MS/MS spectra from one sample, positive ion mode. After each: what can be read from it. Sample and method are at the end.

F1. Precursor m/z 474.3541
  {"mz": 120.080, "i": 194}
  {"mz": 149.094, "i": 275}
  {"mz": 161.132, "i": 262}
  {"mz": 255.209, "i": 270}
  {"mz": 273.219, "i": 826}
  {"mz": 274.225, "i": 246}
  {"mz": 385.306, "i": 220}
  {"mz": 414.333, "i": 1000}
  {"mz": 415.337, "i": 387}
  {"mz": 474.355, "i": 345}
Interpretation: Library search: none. No confident formula. Losses from the precursor: C2H4O2 to 414.333. Low-mass fragments fit 161.132 C12H17+. tR 4.3 min.

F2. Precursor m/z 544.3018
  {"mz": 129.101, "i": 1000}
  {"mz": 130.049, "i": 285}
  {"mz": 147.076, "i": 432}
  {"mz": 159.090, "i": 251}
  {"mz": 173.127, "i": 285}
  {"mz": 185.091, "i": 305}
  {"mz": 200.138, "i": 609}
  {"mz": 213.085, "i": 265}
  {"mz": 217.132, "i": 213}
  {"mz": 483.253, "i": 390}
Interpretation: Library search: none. No confident formula. Low-mass fragments fit 147.076 C5H11N2O3+. tR 4.3 min.

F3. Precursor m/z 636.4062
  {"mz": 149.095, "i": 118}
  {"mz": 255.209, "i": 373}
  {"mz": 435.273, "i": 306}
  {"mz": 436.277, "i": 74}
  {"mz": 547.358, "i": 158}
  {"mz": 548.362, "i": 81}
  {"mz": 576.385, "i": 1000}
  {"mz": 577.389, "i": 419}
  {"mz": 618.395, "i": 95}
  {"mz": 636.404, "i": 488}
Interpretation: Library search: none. No confident formula. Losses from the precursor: C2H4O2 to 576.385. tR 4.3 min.

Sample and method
Source given for the study: food metagenome
Acquired on: maXis
Preparation in this study: Ethanol extraction of food samples; C18 reversed-phase UHPLC, Bruker maXis Impact QTOF, positive-mode data-dependent LC-MS/MS.
Method: C18 RP-UHPLC, positive mode LC-MS/MS, Bruker maXis Impact
Extract: ethanol
Food description: tomato
Material: Tomatoes_canned_low_sodium
Title: GFOP - Food - Plate22 grain complex
Repository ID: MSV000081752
